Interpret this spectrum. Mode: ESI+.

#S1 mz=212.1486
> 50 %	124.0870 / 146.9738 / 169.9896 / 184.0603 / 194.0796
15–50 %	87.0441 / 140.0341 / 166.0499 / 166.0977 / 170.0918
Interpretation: Tentative composition C8H22NO5+. Another ion of the same compound would help confirm this. Retention time: 0.7 min.

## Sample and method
Source: Pan troglodytes
Mass spectrometer: Q Exactive
Extract: 50% methanol
Method: LC-MS/MS, Q Exactive, DDA
Material: feces
Data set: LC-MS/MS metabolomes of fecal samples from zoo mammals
